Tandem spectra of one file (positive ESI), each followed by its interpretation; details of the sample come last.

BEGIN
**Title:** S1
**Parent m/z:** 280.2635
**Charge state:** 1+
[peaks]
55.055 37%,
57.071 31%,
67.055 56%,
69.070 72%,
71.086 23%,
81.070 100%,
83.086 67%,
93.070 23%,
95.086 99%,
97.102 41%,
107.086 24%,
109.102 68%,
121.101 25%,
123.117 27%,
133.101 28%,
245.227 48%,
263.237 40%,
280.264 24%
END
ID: A weak lead: FA 18:2 amide, C18H33NO, [M+H]+. RT = 683 s.
Peaks: 280.264 = C18H34NO+ (precursor); 263.237 = C18H31O+; 245.227 = C18H29+; 133.101 = C10H13+; 123.117 = C9H15+; 121.101 = C9H13+; 109.102 = C8H13+; 107.086 = C8H11+; 97.102 = C7H13+; 95.086 = C7H11+; 93.070 = C7H9+; 83.086 = C6H11+; 81.070 = C6H9+; 71.086 = C5H11+; 69.070 = C5H9+; 67.055 = C5H7+; 57.071 = C4H9+; 55.055 = C4H7+

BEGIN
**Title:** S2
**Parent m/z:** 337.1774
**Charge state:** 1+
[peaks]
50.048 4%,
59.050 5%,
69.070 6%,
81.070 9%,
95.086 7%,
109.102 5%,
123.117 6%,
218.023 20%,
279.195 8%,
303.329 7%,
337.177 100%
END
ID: Ion formula C20H26NaO3+; adduct and structure open. Another ion of the same compound would help confirm this. RT = 654 s.
Peaks: 337.177 = C20H26NaO3+ (precursor); 123.117 = C9H15+; 109.102 = C8H13+; 95.086 = C7H11+; 81.070 = C6H9+; 69.070 = C5H9+; 59.050 = C3H7O+

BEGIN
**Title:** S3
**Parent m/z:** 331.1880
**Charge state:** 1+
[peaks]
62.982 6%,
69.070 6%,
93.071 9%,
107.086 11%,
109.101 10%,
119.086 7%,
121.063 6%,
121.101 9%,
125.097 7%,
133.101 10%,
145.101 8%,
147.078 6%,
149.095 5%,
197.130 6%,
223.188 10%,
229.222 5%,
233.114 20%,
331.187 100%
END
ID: Tentative composition C18H28NaO4+. RT = 627 s.
Peaks: 331.187 = C18H28NaO4+ (precursor); 147.078 = C8H12NaO+; 145.101 = C11H13+; 133.101 = C10H13+; 125.097 = C8H13O+; 121.101 = C9H13+; 121.063 = C6H10NaO+; 119.086 = C9H11+; 109.101 = C8H13+; 107.086 = C8H11+; 93.071 = C7H9+; 69.070 = C5H9+

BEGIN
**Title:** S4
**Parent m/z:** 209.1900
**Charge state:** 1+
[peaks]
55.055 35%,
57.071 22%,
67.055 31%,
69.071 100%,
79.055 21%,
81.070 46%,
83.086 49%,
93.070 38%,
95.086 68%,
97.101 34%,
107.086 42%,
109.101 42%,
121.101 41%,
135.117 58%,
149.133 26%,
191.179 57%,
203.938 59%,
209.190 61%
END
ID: C14H25O+; most likely C14H26O2 as [M+H-H2O]+. No structure assigned. RT = 662 s.
Peaks: 209.190 = C14H25O+ (precursor); 191.179 = C14H23+; 149.133 = C11H17+; 135.117 = C10H15+; 121.101 = C9H13+; 109.101 = C8H13+; 107.086 = C8H11+; 97.101 = C7H13+; 95.086 = C7H11+; 93.070 = C7H9+; 83.086 = C6H11+; 81.070 = C6H9+; 79.055 = C6H7+; 69.071 = C5H9+; 67.055 = C5H7+; 57.071 = C4H9+; 55.055 = C4H7+

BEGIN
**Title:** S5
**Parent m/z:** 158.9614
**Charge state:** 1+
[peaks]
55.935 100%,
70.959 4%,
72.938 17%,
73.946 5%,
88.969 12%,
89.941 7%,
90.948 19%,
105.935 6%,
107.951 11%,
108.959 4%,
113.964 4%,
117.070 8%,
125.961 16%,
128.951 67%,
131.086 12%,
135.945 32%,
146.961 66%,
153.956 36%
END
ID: Likely inorganic or metal-containing ion. RT = 627 s

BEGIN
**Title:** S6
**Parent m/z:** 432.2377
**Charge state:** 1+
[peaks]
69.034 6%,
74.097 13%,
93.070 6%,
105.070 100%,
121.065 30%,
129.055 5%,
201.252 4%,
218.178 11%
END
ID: Tentative composition C24H34NO6+. RT = 617 s.
Peaks: 129.055 = C6H9O3+; 121.065 = C8H9O+; 105.070 = C8H9+; 93.070 = C7H9+; 74.097 = C4H12N+; 69.034 = C4H5O+

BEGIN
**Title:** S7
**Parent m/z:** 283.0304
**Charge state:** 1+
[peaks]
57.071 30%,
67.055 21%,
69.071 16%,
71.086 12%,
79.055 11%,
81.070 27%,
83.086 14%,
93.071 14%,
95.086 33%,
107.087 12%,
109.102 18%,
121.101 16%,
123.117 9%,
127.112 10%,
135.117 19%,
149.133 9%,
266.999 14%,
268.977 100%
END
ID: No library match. No formula scored well. Low-mass fragments fit 81.070 C6H9+, 79.055 C6H7+, 71.086 C5H11+. RT = 690 s

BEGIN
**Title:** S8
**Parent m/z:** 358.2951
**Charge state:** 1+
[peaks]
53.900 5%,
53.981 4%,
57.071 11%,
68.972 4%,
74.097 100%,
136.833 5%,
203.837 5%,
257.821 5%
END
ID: Tentative composition C20H40NO4+. RT = 628 s.
Peaks: 74.097 = C4H12N+; 57.071 = C4H9+

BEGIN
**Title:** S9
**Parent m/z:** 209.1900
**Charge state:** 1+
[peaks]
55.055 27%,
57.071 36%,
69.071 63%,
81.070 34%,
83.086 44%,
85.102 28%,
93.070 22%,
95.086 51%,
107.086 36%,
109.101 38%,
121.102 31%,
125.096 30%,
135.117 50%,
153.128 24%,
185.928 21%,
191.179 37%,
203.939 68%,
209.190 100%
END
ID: Ion formula C14H25O+; adduct and structure open. Class: Fatty Acyls. RT = 641 s.
Peaks: 209.190 = C14H25O+ (precursor); 191.179 = C14H23+; 153.128 = C10H17O+; 135.117 = C10H15+; 125.096 = C8H13O+; 121.102 = C9H13+; 109.101 = C8H13+; 107.086 = C8H11+; 95.086 = C7H11+; 93.070 = C7H9+; 85.102 = C6H13+; 83.086 = C6H11+; 81.070 = C6H9+; 69.071 = C5H9+; 57.071 = C4H9+; 55.055 = C4H7+

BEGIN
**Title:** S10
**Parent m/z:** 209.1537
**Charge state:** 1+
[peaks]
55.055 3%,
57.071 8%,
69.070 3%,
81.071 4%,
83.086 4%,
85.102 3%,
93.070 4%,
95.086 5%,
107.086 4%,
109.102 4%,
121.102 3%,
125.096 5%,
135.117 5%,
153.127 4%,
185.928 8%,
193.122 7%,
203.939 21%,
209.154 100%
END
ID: Ion formula C13H21O2+; adduct and structure open. RT = 634 s.
Peaks: 209.154 = C13H21O2+ (precursor); 193.122 = C12H17O2+; 153.127 = C10H17O+; 135.117 = C10H15+; 125.096 = C8H13O+; 121.102 = C9H13+; 109.102 = C8H13+; 107.086 = C8H11+; 95.086 = C7H11+; 93.070 = C7H9+; 85.102 = C6H13+; 83.086 = C6H11+; 81.071 = C6H9+; 69.070 = C5H9+; 57.071 = C4H9+; 55.055 = C4H7+

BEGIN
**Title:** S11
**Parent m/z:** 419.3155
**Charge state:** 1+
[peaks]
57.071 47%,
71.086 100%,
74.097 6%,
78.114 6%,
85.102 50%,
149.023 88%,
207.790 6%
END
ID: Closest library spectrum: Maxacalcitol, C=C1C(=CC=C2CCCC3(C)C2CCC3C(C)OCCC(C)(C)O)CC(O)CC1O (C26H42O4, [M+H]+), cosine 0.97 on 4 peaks; too weak to name it. Candidate ion formulas, none certain: C26H43O4+ 0.81. Top candidate: [M+H]+ of C26H42O4. If C26H43O4+: assigned ions: 149.023 C8H5O3+, 85.102 C6H13+, 71.086 C5H11+, 57.071 C4H9+. RT = 627 s

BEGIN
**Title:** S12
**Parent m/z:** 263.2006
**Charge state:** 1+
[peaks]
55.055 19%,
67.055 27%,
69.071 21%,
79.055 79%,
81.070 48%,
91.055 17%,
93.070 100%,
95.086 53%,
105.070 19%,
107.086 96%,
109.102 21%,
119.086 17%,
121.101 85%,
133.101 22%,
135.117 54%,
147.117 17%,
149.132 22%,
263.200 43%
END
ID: A weak lead: FA 17:3;O, C17H28O3, [M+H-H2O]+. RT = 667 s.
Peaks: 263.200 = C17H27O2+ (precursor); 149.132 = C11H17+; 147.117 = C11H15+; 135.117 = C10H15+; 133.101 = C10H13+; 121.101 = C9H13+; 119.086 = C9H11+; 109.102 = C8H13+; 107.086 = C8H11+; 105.070 = C8H9+; 95.086 = C7H11+; 93.070 = C7H9+; 91.055 = C7H7+; 81.070 = C6H9+; 79.055 = C6H7+; 69.071 = C5H9+; 67.055 = C5H7+; 55.055 = C4H7+

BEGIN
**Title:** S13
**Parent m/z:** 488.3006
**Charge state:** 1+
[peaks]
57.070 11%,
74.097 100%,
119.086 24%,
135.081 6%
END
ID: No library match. Candidate ion formulas, none certain: C28H42NO6+ 0.77. If C28H42NO6+: fragment formulas: 135.081 C9H11O+, 119.086 C9H11+, 57.070 C4H9+. RT = 675 s

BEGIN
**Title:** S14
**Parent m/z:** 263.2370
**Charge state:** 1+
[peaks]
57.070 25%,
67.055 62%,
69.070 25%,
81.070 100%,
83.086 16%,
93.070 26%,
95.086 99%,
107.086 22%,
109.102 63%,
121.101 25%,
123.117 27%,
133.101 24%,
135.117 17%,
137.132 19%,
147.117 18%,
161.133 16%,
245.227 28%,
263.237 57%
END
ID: Ion formula C18H31O+; adduct and structure open. RT = 685 s.
Peaks: 263.237 = C18H31O+ (precursor); 245.227 = C18H29+; 161.133 = C12H17+; 147.117 = C11H15+; 137.132 = C10H17+; 135.117 = C10H15+; 133.101 = C10H13+; 123.117 = C9H15+; 121.101 = C9H13+; 109.102 = C8H13+; 107.086 = C8H11+; 95.086 = C7H11+; 93.070 = C7H9+; 83.086 = C6H11+; 81.070 = C6H9+; 69.070 = C5H9+; 67.055 = C5H7+; 57.070 = C4H9+

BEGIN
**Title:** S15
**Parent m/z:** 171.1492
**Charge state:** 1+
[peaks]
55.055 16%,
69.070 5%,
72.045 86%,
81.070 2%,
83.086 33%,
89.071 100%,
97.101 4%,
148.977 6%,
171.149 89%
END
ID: C9H19N2O+; most likely C9H18N2O as [M+H]+. No structure assigned. RT = 664 s.
Ranked candidates for C9H18N2O [M+H]+: 3-Cyclohexyl-1,1-dimethylurea, CN(C)C(=O)NC1CCCCC1: 28%; something else: 72%
Peaks: 171.149 = C9H19N2O+ (precursor); 97.101 = C7H13+; 89.071 = C3H9N2O+; 83.086 = C6H11+; 72.045 = C3H6NO+; 69.070 = C5H9+; 55.055 = C4H7+

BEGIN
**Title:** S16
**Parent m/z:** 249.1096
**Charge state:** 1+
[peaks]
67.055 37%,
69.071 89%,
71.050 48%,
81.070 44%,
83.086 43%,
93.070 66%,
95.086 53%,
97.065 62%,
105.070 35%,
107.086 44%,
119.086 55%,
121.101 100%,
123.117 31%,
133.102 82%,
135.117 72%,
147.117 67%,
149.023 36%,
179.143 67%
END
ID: C12H18NaO4+; most likely C12H18O4 as [M+Na]+. No structure assigned. A better scan would help confirm this. RT = 676 s.
Peaks: 147.117 = C11H15+; 135.117 = C10H15+; 133.102 = C10H13+; 123.117 = C9H15+; 121.101 = C9H13+; 119.086 = C9H11+; 107.086 = C8H11+; 105.070 = C8H9+; 97.065 = C6H9O+; 95.086 = C7H11+; 93.070 = C7H9+; 83.086 = C6H11+; 81.070 = C6H9+; 71.050 = C4H7O+; 69.071 = C5H9+; 67.055 = C5H7+

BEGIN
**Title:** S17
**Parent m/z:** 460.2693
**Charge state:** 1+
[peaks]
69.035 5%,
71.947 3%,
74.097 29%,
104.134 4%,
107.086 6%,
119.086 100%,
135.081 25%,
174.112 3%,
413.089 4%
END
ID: Tentative composition C26H38NO6+. A better scan would help confirm this. RT = 672 s.
Peaks: 135.081 = C9H11O+; 119.086 = C9H11+; 107.086 = C8H11+; 74.097 = C4H12N+; 69.035 = C4H5O+

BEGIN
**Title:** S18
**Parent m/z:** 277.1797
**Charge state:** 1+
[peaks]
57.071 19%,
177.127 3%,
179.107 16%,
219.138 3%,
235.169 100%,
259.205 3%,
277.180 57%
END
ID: [M+H]+ of C17H24O3; a weak lead is (2,6-ditert-butyl-4-formylphenyl) acetate, CC(=O)Oc1c(C(C)(C)C)cc(C=O)cc1C(C)(C)C or something close to it. RT = 620 s.
Ranked candidates for C17H24O3 [M+H]+: (2,6-ditert-butyl-4-formylphenyl) acetate, CC(=O)Oc1c(C(C)(C)C)cc(C=O)cc1C(C)(C)C: 23%; (2,4-ditert-butyl-6-formylphenyl) acetate, CC(=O)Oc1c(C=O)cc(C(C)(C)C)cc1C(C)(C)C: 5%; (3,6-ditert-butyl-2-formylphenyl) acetate, CC(=O)Oc1c(C(C)(C)C)ccc(C(C)(C)C)c1C=O: 3%; CC(=O)OC=C1C=C(C(C)(C)C)C(=O)C(C(C)(C)C)=C1: 3%; something else: 66%
Peaks: 277.180 = C17H25O3+ (precursor); 235.169 = C15H23O2+; 179.107 = C11H15O2+; 57.071 = C4H9+

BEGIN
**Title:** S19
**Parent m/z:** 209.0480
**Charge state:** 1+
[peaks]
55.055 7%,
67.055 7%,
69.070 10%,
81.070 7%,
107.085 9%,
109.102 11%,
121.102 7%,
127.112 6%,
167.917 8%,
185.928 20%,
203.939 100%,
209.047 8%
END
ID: Likely inorganic or metal-containing ion. A better scan would help confirm this. RT = 622 s

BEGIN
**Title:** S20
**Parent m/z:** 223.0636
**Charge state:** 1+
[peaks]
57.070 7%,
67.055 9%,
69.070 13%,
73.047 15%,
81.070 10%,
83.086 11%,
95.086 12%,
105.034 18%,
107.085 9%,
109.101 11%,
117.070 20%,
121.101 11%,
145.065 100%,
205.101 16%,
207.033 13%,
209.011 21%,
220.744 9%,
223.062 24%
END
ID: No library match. No formula scored well. Low-mass fragments fit 117.070 C9H9+, 107.085 C8H11+, 95.086 C7H11+, 83.086 C6H11+, 81.070 C6H9+, 69.070 C5H9+, 67.055 C5H7+, 57.070 C4H9+. RT = 681 s

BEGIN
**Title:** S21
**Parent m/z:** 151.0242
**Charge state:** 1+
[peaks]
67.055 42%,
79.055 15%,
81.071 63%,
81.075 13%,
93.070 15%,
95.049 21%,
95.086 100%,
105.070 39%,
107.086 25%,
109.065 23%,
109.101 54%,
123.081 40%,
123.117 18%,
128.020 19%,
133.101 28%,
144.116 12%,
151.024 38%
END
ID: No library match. No formula scored well. RT = 670 s

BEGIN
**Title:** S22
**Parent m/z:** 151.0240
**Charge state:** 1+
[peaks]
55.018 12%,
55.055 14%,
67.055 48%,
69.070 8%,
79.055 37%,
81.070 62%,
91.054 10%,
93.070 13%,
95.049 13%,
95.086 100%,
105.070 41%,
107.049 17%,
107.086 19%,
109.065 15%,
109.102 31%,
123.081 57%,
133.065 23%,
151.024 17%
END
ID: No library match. No formula scored well. RT = 616 s

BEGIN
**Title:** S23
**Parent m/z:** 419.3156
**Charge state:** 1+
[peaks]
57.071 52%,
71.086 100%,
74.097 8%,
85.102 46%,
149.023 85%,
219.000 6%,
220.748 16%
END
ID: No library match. No formula scored well. Low-mass fragments fit 149.023 C8H5O3+, 85.102 C6H13+, 71.086 C5H11+. Possible markers: 149.023 (phthalate). RT = 677 s

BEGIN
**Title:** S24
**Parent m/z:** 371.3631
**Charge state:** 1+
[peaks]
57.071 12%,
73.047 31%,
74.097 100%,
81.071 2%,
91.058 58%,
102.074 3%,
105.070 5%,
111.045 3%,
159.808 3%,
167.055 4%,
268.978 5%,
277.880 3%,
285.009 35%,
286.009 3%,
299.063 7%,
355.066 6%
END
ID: Tentative composition C22H47N2O2+. Much of the strong signal is not assigned to this ion. RT = 684 s

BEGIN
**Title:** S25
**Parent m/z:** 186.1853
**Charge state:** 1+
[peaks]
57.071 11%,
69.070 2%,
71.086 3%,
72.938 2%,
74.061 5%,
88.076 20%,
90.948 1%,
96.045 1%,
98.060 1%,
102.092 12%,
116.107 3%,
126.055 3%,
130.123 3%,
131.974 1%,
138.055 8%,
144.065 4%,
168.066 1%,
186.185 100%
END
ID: Likely undecanamide, CCCCCCCCCCC(N)=O or a close isomer (C11H23NO, [M+H]+). RT = 655 s.
Ranked candidates for C11H23NO [M+H]+: undecanamide, CCCCCCCCCCC(N)=O: 70%; something else: 30%
Peaks: 186.185 = C11H24NO+ (precursor); 130.123 = C7H16NO+; 116.107 = C6H14NO+; 102.092 = C5H12NO+; 88.076 = C4H10NO+; 74.061 = C3H8NO+; 71.086 = C5H11+; 69.070 = C5H9+; 57.071 = C4H9+

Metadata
Organism: Tolypothrix tenuis SAG 94.79
Instrument: Q Exactive HF
Study design: Twenty cyanobacterial strains were grown in shaking flasks to build reference metabolomes for microbeMASST. Supernatants were extracted by solid phase extraction and cell pellets with 80% methanol, so each strain is measured in two extract types.
Setting: shaking flask culture
Extract: solid phase extraction
Material: culture supernatant
Dataset: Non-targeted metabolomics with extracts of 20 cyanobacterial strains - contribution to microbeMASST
